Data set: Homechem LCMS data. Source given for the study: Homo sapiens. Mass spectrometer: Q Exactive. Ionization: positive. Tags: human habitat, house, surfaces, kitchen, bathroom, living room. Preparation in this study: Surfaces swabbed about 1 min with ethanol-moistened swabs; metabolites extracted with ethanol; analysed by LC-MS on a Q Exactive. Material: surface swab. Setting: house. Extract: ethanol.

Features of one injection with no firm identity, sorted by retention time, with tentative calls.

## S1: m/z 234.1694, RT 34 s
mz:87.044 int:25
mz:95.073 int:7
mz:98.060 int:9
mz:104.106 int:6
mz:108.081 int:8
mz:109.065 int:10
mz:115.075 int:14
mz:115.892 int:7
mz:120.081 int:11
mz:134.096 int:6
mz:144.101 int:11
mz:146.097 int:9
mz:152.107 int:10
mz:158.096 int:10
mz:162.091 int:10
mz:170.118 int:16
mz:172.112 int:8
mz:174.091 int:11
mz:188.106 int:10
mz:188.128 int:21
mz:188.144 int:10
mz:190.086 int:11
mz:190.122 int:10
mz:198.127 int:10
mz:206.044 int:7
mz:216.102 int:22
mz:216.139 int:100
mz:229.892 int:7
Tentative composition C11H24NO4+. This scan alone may not settle the call.

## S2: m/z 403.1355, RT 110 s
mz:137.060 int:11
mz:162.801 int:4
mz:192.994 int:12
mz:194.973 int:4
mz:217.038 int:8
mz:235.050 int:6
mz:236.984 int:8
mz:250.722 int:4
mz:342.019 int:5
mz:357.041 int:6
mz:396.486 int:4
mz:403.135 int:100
Tentative composition C19H24NaO8+. This scan alone may not settle the call.

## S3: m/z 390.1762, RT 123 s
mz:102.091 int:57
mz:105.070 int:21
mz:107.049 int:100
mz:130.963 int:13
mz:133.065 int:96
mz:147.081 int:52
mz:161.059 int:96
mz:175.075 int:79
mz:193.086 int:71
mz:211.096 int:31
Ranked ion formulas (unconfirmed): C17H28NO9+ (95% of fragment height); C18H32NO4S2+ (95% of fragment height). Assuming C17H28NO9+: fragments: 211.096 C11H15O4+, 193.086 C11H13O3+, 175.075 C11H11O2+, 161.059 C10H9O2+, 147.081 C10H11O+, 133.065 C9H9O+, 107.049 C7H7O+, 105.070 C8H9+. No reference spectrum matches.

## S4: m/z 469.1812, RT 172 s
mz:81.033 int:15 C5H5O+
mz:83.048 int:4
mz:99.044 int:8 C5H7O2+
mz:109.028 int:8 C6H5O2+
mz:127.039 int:3
mz:175.086 int:11 C10H11N2O+
mz:191.081 int:100 C10H11N2O2+
mz:271.107 int:4 C15H15N2O3+
mz:289.118 int:13 C15H17N2O4+
mz:307.128 int:52 C15H19N2O5+
mz:325.139 int:28 C15H21N2O6+
mz:331.129 int:8 C17H19N2O5+
mz:349.138 int:5 C17H21N2O6+
mz:389.169 int:3
mz:397.138 int:6 C21H21N2O6+ (loss of H8O4)
mz:415.150 int:11 C21H23N2O7+ (loss of 3 H2O)
mz:433.160 int:9 C21H25N2O8+ (loss of 2 H2O)
mz:451.172 int:8 C21H27N2O9+ (loss of H2O)
mz:451.275 int:4
Tentative composition C21H29N2O10+.

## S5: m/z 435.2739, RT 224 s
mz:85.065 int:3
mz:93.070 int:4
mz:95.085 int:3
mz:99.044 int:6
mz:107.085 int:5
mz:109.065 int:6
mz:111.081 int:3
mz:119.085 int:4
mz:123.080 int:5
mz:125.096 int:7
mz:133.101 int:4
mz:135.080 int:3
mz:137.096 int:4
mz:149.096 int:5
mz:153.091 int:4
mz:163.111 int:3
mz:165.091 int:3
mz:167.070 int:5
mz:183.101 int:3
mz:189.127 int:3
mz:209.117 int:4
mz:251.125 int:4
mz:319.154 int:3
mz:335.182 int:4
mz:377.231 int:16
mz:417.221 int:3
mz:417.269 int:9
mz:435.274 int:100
By mass alone: 165.091 C10H13O2+, 163.111 C11H15O+, 149.096 C10H13O+, 137.096 C9H13O+, 135.080 C9H11O+, 133.101 C10H13+, 125.096 C8H13O+, 123.080 C8H11O+, 119.085 C9H11+, 111.081 C7H11O+, 109.065 C7H9O+, 107.085 C8H11+, 99.044 C5H7O2+, 95.085 C7H11+, 93.070 C7H9+, 85.065 C5H9O+. No confident formula. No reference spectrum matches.

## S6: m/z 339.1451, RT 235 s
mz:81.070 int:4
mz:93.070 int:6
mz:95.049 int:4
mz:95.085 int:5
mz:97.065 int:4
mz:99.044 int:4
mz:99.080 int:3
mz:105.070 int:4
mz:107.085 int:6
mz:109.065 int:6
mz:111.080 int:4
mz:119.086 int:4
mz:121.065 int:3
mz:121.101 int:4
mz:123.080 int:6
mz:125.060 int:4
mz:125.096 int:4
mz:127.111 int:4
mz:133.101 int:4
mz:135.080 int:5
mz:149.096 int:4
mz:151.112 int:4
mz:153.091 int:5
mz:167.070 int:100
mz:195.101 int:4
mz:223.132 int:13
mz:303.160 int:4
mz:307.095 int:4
By mass alone: 123.080 C8H11O+, 109.065 C7H9O+, 107.085 C8H11+, 95.085 C7H11+, 93.070 C7H9+. No confident formula. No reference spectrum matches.

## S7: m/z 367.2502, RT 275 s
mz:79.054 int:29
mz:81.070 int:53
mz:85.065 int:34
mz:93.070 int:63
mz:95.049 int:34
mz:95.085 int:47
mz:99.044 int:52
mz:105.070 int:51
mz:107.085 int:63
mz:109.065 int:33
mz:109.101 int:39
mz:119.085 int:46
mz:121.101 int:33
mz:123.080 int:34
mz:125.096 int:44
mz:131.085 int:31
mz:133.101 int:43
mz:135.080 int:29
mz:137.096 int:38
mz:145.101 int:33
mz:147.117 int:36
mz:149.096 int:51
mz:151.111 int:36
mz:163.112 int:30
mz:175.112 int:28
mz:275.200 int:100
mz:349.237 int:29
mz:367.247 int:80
By mass alone: 163.112 C11H15O+, 151.111 C10H15O+, 149.096 C10H13O+, 147.117 C11H15+, 145.101 C11H13+, 137.096 C9H13O+, 135.080 C9H11O+, 133.101 C10H13+, 131.085 C10H11+, 125.096 C8H13O+, 123.080 C8H11O+, 121.101 C9H13+, 119.085 C9H11+, 109.101 C8H13+, 109.065 C7H9O+, 107.085 C8H11+, 105.070 C8H9+, 99.044 C5H7O2+, 95.085 C7H11+, 95.049 C6H7O+, 93.070 C7H9+, 85.065 C5H9O+, 81.070 C6H9+, 79.054 C6H7+. Ranked ion formulas (unconfirmed): C20H36N2O2P+ (100% of fragment height). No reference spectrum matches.

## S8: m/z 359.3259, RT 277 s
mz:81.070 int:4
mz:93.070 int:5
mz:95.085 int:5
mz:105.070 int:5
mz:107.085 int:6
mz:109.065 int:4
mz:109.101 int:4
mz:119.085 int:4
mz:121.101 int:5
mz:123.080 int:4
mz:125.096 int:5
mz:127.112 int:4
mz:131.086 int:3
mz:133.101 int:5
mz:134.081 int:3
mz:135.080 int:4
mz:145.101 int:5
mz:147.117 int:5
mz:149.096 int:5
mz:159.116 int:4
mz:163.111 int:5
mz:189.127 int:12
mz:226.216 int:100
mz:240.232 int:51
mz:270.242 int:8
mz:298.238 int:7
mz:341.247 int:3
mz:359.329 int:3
By mass alone: 145.101 C11H13+, 125.096 C8H13O+, 107.085 C8H11+, 95.085 C7H11+, 93.070 C7H9+. Ranked ion formulas (unconfirmed): C20H43N2O3+ (95% of fragment height). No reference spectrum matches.

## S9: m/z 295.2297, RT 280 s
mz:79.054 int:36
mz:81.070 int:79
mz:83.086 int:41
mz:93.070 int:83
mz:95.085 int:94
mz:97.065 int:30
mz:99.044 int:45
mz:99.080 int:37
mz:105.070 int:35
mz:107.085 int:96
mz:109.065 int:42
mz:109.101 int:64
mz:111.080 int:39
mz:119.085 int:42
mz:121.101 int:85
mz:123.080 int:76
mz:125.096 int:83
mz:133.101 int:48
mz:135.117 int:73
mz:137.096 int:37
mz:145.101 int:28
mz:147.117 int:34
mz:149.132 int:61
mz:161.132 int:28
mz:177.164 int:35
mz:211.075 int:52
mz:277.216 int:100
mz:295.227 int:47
By mass alone: 95.085 C7H11+, 93.070 C7H9+, 83.086 C6H11+, 81.070 C6H9+, 79.054 C6H7+. No confident formula. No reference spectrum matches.

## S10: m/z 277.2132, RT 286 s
mz:79.054 int:22 C6H7+
mz:81.070 int:38 C6H9+
mz:93.070 int:54 C7H9+
mz:95.085 int:42 C7H11+
mz:99.044 int:22 C5H7O2+
mz:105.070 int:33 C8H9+
mz:107.085 int:63 C8H11+
mz:109.065 int:26 C7H9O+
mz:109.101 int:31 C8H13+
mz:119.085 int:31 C9H11+
mz:121.101 int:47 C9H13+
mz:125.096 int:18 C8H13O+
mz:133.065 int:21 C9H9O+
mz:133.101 int:36 C10H13+
mz:135.117 int:37 C10H15+
mz:137.096 int:18 C9H13O+
mz:145.101 int:21 C11H13+
mz:147.117 int:29 C11H15+
mz:149.096 int:26 C10H13O+
mz:149.132 int:37 C11H17+
mz:159.117 int:20 C12H15+
mz:161.059 int:70
mz:161.132 int:17 C12H17+
mz:173.132 int:18 C13H17+
mz:178.062 int:23
mz:221.081 int:32
mz:259.205 int:25 C18H27O+ (loss of H2O)
mz:277.216 int:100 precursor
Tentative composition C18H29O2+.

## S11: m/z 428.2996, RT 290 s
mz:81.070 int:29 C6H9+
mz:83.049 int:27 C5H7O+
mz:85.065 int:43 C5H9O+
mz:91.054 int:21 C7H7+
mz:93.070 int:66 C7H9+
mz:95.049 int:29 C6H7O+
mz:95.085 int:33 C7H11+
mz:97.101 int:24 C7H13+
mz:99.044 int:76 C5H7O2+
mz:105.070 int:27 C8H9+
mz:107.085 int:100 C8H11+
mz:109.065 int:55 C7H9O+
mz:109.101 int:26 C8H13+
mz:111.080 int:20 C7H11O+
mz:119.085 int:30 C9H11+
mz:121.101 int:20 C9H13+
mz:123.080 int:25 C8H11O+
mz:125.096 int:94 C8H13O+
mz:127.112 int:23 C8H15O+
mz:131.085 int:19 C10H11+
mz:133.101 int:23 C10H13+
mz:143.107 int:72 C8H15O2+
mz:163.111 int:25 C11H15O+
mz:183.138 int:31 C11H19O2+
mz:205.122 int:94 C13H17O2+
mz:223.133 int:94 C13H19O3+
mz:375.252 int:44 C23H35O4+ (loss of 2 H2O + NH3)
mz:393.263 int:83 C23H37O5+ (loss of H2O + NH3)
C23H42NO6+; most likely C23H38O6 as [M+NH4]+. No structure assigned.

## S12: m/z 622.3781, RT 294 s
mz:79.054 int:19 C6H7+
mz:81.070 int:21 C6H9+
mz:83.086 int:26 C6H11+
mz:93.070 int:22 C7H9+
mz:95.085 int:20 C7H11+
mz:97.101 int:59 C7H13+
mz:107.086 int:37 C8H11+
mz:109.065 int:17 C7H9O+
mz:109.101 int:53 C8H13+
mz:111.080 int:15 C7H11O+
mz:119.085 int:17 C9H11+
mz:125.096 int:100 C8H13O+
mz:135.080 int:19 C9H11O+
mz:143.107 int:13 C8H15O2+
mz:153.091 int:26 C9H13O2+
mz:155.106 int:22 C9H15O2+
mz:171.101 int:18 C9H15O3+
mz:173.117 int:41 C9H17O3+
mz:189.112 int:80 C9H17O4+
mz:227.128 int:85 C12H19O4+
mz:245.138 int:29 C12H21O5+
mz:369.225 int:34
mz:387.239 int:19 C20H35O7+
mz:417.246 int:23
mz:445.240 int:17
mz:541.335 int:13 C29H49O9+ (loss of CH7NO3)
mz:569.331 int:21 C30H49O10+ (loss of 2 H2O + NH3)
mz:587.341 int:24 C30H51O11+ (loss of H2O + NH3)
C30H56NO12+; most likely C30H52O12 as [M+NH4]+. No structure assigned.

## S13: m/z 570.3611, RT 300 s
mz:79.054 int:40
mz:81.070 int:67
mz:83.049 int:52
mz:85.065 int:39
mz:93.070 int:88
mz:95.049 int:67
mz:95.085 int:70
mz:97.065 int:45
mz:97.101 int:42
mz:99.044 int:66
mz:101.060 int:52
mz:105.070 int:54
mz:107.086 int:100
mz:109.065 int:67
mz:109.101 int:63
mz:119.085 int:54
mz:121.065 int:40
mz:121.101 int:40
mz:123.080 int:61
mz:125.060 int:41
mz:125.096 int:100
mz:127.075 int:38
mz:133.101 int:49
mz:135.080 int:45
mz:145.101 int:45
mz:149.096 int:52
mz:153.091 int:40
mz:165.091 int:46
By mass alone: 149.096 C10H13O+, 145.101 C11H13+, 135.080 C9H11O+, 133.101 C10H13+, 127.075 C7H11O2+, 125.096 C8H13O+, 125.060 C7H9O2+, 123.080 C8H11O+, 121.101 C9H13+, 121.065 C8H9O+, 119.085 C9H11+, 109.101 C8H13+, 109.065 C7H9O+, 107.086 C8H11+, 105.070 C8H9+, 101.060 C5H9O2+, 99.044 C5H7O2+, 97.101 C7H13+, 97.065 C6H9O+, 95.085 C7H11+, 95.049 C6H7O+, 93.070 C7H9+, 85.065 C5H9O+, 83.049 C5H7O+, 81.070 C6H9+, 79.054 C6H7+. Ranked ion formulas (unconfirmed): C34H52NO4S+ (100% of fragment height); C28H53NNaO9+ (100% of fragment height). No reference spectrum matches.

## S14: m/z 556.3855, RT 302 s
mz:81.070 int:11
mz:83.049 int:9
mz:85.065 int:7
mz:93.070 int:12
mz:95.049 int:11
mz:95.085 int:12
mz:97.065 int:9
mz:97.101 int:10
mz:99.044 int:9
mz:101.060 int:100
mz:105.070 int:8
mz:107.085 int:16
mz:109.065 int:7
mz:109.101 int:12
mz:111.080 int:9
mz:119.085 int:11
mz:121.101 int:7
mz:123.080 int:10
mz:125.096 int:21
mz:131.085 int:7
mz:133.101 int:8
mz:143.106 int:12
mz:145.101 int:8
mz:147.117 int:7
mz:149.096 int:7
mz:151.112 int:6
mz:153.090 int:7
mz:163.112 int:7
By mass alone: 163.112 C11H15O+, 151.112 C10H15O+, 149.096 C10H13O+, 147.117 C11H15+, 145.101 C11H13+, 143.106 C8H15O2+, 133.101 C10H13+, 131.085 C10H11+, 125.096 C8H13O+, 123.080 C8H11O+, 121.101 C9H13+, 119.085 C9H11+, 111.080 C7H11O+, 109.101 C8H13+, 109.065 C7H9O+, 107.085 C8H11+, 105.070 C8H9+, 101.060 C5H9O2+, 99.044 C5H7O2+, 97.101 C7H13+, 97.065 C6H9O+, 95.085 C7H11+, 95.049 C6H7O+, 93.070 C7H9+, 85.065 C5H9O+, 83.049 C5H7O+, 81.070 C6H9+. Ranked ion formulas (unconfirmed): C30H54NO8+ (100% of fragment height). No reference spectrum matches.

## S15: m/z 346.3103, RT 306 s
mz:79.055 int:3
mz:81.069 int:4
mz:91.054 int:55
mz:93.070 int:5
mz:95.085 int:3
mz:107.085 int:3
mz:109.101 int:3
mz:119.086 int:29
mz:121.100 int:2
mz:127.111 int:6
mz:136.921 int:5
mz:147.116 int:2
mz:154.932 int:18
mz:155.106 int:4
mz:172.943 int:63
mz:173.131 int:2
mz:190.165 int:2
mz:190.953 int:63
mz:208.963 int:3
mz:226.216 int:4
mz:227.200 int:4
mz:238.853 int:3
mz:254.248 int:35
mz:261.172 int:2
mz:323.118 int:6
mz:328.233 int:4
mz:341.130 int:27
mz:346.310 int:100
Composition C23H40NO+; not identified further. This scan alone may not settle the call.

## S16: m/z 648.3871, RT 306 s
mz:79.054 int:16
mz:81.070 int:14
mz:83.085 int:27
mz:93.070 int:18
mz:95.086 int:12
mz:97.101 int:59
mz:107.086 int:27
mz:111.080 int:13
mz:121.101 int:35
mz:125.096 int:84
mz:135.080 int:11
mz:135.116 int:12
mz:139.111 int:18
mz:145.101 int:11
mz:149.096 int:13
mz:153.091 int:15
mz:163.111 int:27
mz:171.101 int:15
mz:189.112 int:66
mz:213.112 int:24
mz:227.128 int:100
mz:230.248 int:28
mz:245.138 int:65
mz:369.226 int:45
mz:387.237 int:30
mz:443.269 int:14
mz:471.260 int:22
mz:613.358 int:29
By mass alone: 171.101 C9H15O3+, 163.111 C11H15O+, 153.091 C9H13O2+, 149.096 C10H13O+, 145.101 C11H13+, 139.111 C9H15O+, 135.116 C10H15+, 135.080 C9H11O+, 125.096 C8H13O+, 121.101 C9H13+, 111.080 C7H11O+, 107.086 C8H11+, 97.101 C7H13+, 95.086 C7H11+, 93.070 C7H9+, 83.085 C6H11+, 81.070 C6H9+, 79.054 C6H7+. No confident formula. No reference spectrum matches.

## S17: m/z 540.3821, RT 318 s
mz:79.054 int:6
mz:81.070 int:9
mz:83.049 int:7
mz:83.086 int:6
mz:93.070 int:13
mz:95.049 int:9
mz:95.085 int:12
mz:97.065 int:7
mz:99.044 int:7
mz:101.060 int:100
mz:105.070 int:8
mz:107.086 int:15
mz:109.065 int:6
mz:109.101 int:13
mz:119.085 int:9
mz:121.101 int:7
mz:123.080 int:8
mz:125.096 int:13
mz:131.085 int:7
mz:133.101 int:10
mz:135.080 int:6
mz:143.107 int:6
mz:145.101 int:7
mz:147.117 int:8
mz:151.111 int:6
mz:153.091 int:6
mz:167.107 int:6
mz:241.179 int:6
By mass alone: 167.107 C10H15O2+, 151.111 C10H15O+, 147.117 C11H15+, 145.101 C11H13+, 143.107 C8H15O2+, 135.080 C9H11O+, 133.101 C10H13+, 131.085 C10H11+, 125.096 C8H13O+, 123.080 C8H11O+, 121.101 C9H13+, 119.085 C9H11+, 109.101 C8H13+, 109.065 C7H9O+, 107.086 C8H11+, 105.070 C8H9+, 101.060 C5H9O2+, 99.044 C5H7O2+, 97.065 C6H9O+, 95.085 C7H11+, 95.049 C6H7O+, 93.070 C7H9+, 83.086 C6H11+, 83.049 C5H7O+, 81.070 C6H9+, 79.054 C6H7+. Ranked ion formulas (unconfirmed): C37H50NO2+ (100% of fragment height). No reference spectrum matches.

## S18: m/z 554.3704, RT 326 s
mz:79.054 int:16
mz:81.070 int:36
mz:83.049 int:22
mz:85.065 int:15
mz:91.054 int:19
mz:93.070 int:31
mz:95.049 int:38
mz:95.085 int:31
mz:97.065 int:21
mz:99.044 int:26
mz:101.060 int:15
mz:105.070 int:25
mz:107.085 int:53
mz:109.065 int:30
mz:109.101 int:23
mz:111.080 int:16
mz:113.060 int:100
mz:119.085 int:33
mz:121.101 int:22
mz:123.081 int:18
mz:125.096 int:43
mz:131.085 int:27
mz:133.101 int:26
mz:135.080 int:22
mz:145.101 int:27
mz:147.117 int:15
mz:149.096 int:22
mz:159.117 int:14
By mass alone: 159.117 C12H15+, 149.096 C10H13O+, 147.117 C11H15+, 145.101 C11H13+, 135.080 C9H11O+, 133.101 C10H13+, 131.085 C10H11+, 125.096 C8H13O+, 123.081 C8H11O+, 121.101 C9H13+, 119.085 C9H11+, 113.060 C6H9O2+, 111.080 C7H11O+, 109.101 C8H13+, 109.065 C7H9O+, 107.085 C8H11+, 105.070 C8H9+, 101.060 C5H9O2+, 99.044 C5H7O2+, 97.065 C6H9O+, 95.085 C7H11+, 95.049 C6H7O+, 93.070 C7H9+, 91.054 C7H7+, 85.065 C5H9O+, 83.049 C5H7O+, 81.070 C6H9+, 79.054 C6H7+. Often a marker: 91.054 (benzyl or tropylium); isomers are possible. Ranked ion formulas (unconfirmed): C30H52NO8+ (100% of fragment height). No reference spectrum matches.

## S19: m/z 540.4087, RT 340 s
mz:79.054 int:22 C6H7+
mz:81.070 int:46 C6H9+
mz:83.049 int:21 C5H7O+
mz:93.070 int:45 C7H9+
mz:95.049 int:30 C6H7O+
mz:95.086 int:35 C7H11+
mz:97.065 int:30 C6H9O+
mz:99.044 int:25 C5H7O2+
mz:99.080 int:58 C6H11O+
mz:101.060 int:22 C5H9O2+
mz:105.070 int:28 C8H9+
mz:107.085 int:60 C8H11+
mz:109.065 int:24 C7H9O+
mz:109.101 int:36 C8H13+
mz:115.075 int:47 C6H11O2+
mz:117.091 int:23 C6H13O2+
mz:119.085 int:32 C9H11+
mz:121.028 int:20 C7H5O2+
mz:121.101 int:30 C9H13+
mz:123.080 int:22 C8H11O+
mz:125.096 int:50 C8H13O+
mz:131.085 int:22 C10H11+
mz:133.101 int:33 C10H13+
mz:135.080 int:23 C9H11O+
mz:143.107 int:28 C8H15O2+
mz:149.096 int:27 C10H13O+
mz:157.122 int:100 C9H17O2+
mz:165.054 int:89 C9H9O3+
Tentative composition C27H58NO9+.
